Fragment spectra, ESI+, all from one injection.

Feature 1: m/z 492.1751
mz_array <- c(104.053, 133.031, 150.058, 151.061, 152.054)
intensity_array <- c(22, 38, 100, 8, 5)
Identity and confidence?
Ion formula probably C17H34NO13S+. This ion alone may not settle the call. Elutes at 19 s.
Peaks:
- m/z 152.054 C4H10NO5+
- m/z 150.058 C5H12NO2S+
- m/z 133.031 C5H9O2S+
- m/z 104.053 C4H10NS+

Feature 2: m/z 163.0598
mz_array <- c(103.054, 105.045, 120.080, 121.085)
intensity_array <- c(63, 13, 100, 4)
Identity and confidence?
No formula scored well. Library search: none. Elutes at 30 s.

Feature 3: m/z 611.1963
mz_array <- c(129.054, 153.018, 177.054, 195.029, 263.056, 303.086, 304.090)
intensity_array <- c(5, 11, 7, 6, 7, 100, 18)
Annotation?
[M+H]+ of C28H34O15; a weak lead is Hesperidin, COc1ccc(C2CC(=O)c3c(O)cc(OC4OC(COC5OC(C)C(O)C(O)C5O)C(O)C(O)C4O)cc3O2)cc1O or something close to it. Likely class: Flavonoids. Elutes at 244 s.
Peaks:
- m/z 303.086 C16H15O6+
- m/z 263.056 C13H11O6+
- m/z 195.029 C9H7O5+
- m/z 177.054 C10H9O3+
- m/z 153.018 C7H5O4+
- m/z 129.054 C6H9O3+
Ranked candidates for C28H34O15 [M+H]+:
- 52% Hesperidin, COc1ccc(C2CC(=O)c3c(O)cc(OC4OC(COC5OC(C)C(O)C(O)C5O)C(O)C(O)C4O)cc3O2)cc1O
- 15% Neohesperidin, COc1ccc(C2CC(=O)c3c(O)cc(OC4OC(CO)C(O)C(O)C4OC4OC(C)C(O)C(O)C4O)cc3O2)cc1O
- 33% something else

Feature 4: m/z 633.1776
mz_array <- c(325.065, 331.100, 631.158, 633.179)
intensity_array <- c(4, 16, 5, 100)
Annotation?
Likely Hesperidin, COc1ccc(C2CC(=O)c3c(O)cc(OC4OC(COC5OC(C)C(O)C(O)C5O)C(O)C(O)C4O)cc3O2)cc1O or a close isomer (C28H34O15, [M+Na]+). Elutes at 245 s.
Ranked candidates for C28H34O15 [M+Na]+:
- 38% Hesperidin, COc1ccc(C2CC(=O)c3c(O)cc(OC4OC(COC5OC(C)C(O)C(O)C5O)C(O)C(O)C4O)cc3O2)cc1O
- 7% Neohesperidin, COc1ccc(C2CC(=O)c3c(O)cc(OC4OC(CO)C(O)C(O)C4OC4OC(C)C(O)C(O)C4O)cc3O2)cc1O
- 5% COc1ccc(C2CC(=O)c3c(O)cc(O)cc3O2)cc1OC1OC(COC2OC(C)C(O)C(O)C2O)C(O)C(O)C1O
- 4% Clematin, COc1cc(C2CC(=O)c3c(O)cc(OC4OC(COC5OC(C)C(O)C(O)C5O)C(O)C(O)C4O)cc3O2)ccc1O
- 46% something else

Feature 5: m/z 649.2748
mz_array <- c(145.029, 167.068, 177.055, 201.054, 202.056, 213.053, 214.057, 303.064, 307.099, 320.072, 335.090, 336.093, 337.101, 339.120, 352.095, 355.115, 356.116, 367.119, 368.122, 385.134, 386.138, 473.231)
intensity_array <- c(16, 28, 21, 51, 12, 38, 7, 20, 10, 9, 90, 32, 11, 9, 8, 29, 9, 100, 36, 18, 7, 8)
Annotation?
Ion C35H41N2O10+, likely [M+H]+ of C35H40N2O10; structure open. Elutes at 293 s.
Peaks:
- m/z 473.231 C30H33O5+ (C5H8N2O5 lost)
- m/z 385.134 C17H23NO9+•
- m/z 367.119 C24H17NO3+•
- m/z 355.115 C15H19N2O8+
- m/z 352.095 C23H14NO3+
- m/z 335.090 C20H15O5+
- m/z 307.099 C22H13NO+•
- m/z 303.064 C19H11O4+
- m/z 213.053 C13H9O3+
- m/z 201.054 C12H9O3+
- m/z 177.055 C10H9O3+
- m/z 145.029 C9H5O2+
Ranked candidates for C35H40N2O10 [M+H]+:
- 10% COc1cc(C=CC(=O)NCCCCNC(=O)C=Cc2cc(OC)c3c(c2)C(CO)C(c2cc(OC)c(O)c(OC)c2)O3)ccc1O (in silico)
- 90% something else

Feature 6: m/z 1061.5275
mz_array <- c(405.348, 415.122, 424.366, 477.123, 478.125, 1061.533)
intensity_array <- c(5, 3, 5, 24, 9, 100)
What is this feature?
Likely 3-Rha(1-2)Ara(1-2)GluA-22-DDMP Soyasaponenol B (NMR), CC1=C(O)C(=O)CC(OC2CC(C)(C)CC3C4=CCC5C6(C)CCC(OC7OC(C(=O)O)C(O)C(O)C7OC7OCC(O)C(O)C7OC7OC(C)C(O)C(O)C7O)C(C)(CO)C6CCC5(C)C4(C)CCC23C)O1 or a close isomer (C53H82O20, [M+Na]+). Likely class: Organooxygen compounds. This ion alone may not settle the call. Elutes at 371 s.
Peaks:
- m/z 1061.533 C53H82NaO20+ (precursor)
- m/z 424.366 C28H49NaO+•

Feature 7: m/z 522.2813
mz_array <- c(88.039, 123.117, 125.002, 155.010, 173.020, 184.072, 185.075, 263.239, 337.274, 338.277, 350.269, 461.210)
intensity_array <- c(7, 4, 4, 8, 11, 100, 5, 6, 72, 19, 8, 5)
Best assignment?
Tentatively the lipid LPS 18:2 (C24H44NO9P, [M+H]+). Elutes at 400 s.
Peaks:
- m/z 350.269 C21H36NO3+ (C3H9O6P lost)
- m/z 337.274 C21H37O3+ (C3H8NO6P lost)
- m/z 184.072 C5H15NO4P+
- m/z 173.020 C3H10O6P+
- m/z 155.010 C3H8O5P+
- m/z 123.117 C9H15+
- m/z 88.039 C3H6NO2+

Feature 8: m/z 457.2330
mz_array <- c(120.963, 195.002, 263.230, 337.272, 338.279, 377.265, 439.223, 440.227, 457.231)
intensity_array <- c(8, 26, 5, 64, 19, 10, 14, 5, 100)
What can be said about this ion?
Tentatively the lipid LPA 18:2 (C21H39O7P, [M+Na]+). Elutes at 429 s.
Peaks:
- m/z 457.231 C21H39NaO7P+ (precursor)
- m/z 439.223 C21H37NaO6P+ (H2O lost)
- m/z 377.265 C21H38NaO4+ (HPO3 lost)
- m/z 337.272 C19H38NaO3+ (C2HO4P lost)
- m/z 195.002 C3H9NaO6P+

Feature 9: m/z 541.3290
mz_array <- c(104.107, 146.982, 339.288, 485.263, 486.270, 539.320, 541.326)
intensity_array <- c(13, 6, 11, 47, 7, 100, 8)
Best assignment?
Precursor loses C4H8 to 485.263. Small ions: 104.107 C5H14NO+. No formula scored well. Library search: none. Elutes at 432 s.

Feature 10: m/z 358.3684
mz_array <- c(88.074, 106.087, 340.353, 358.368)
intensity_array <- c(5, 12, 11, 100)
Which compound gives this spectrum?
Composition C22H48NO2+; not identified further. A better scan would help confirm this. Elutes at 466 s.

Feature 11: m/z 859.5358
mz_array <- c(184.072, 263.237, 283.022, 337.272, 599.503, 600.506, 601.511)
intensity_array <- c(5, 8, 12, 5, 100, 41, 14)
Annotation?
Tentatively the lipid PI 36:4 (C45H79O13P, [M+H]+). Elutes at 492 s.
Peaks:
- m/z 599.503 C39H67O4+
- m/z 337.272 C21H37O3+
- m/z 283.022 C8H12O9P+
- m/z 263.237 C18H31O+

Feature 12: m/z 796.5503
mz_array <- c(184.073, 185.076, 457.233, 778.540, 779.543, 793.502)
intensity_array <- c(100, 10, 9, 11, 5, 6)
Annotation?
Likely the lipid PC 36:5;O (C44H78NO9P, [M+H]+). Elutes at 532 s.
Peaks:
- m/z 778.540 C44H77NO8P+ (H2O lost)
- m/z 457.233 C23H38O7P+
- m/z 184.073 C5H15NO4P+

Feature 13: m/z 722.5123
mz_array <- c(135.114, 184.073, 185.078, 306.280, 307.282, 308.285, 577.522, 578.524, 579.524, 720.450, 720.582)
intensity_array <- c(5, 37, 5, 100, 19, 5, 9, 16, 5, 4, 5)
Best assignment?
Ion formula probably C41H73NO7P+. This ion alone may not settle the call. Elutes at 541 s.
Peaks:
- m/z 306.280 C20H36NO+
- m/z 184.073 C5H15NO4P+

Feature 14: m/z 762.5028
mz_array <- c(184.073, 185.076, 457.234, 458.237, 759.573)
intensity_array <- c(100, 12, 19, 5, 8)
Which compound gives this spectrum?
Composition C41H74NNaO8P+; not identified further. Likely class: Glycerophospholipids. Elutes at 547 s.

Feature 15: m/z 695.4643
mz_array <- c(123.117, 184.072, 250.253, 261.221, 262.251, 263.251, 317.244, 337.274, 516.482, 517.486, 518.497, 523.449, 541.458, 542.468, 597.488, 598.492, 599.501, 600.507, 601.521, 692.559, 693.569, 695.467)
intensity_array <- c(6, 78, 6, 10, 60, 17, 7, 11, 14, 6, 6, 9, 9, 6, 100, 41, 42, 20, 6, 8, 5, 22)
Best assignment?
Precursor loses H3PO4 to 597.488. Small ions: 123.117 C9H15+. No formula scored well. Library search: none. Elutes at 597 s.

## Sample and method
Source given for the study: food metagenome
Acquired on: maXis
Preparation in this study: Ethanol extraction of food samples; C18 reversed-phase UHPLC on a Bruker maXis Impact, positive-mode LC-MS/MS.
Food group: Grain_mixtures_zoo_foods_corn_base
Material: fruit blend flavor parrots & conures ML 66
Method: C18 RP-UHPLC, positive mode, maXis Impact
Extract: ethanol
Project: GFOP - Food - Plate15 grain
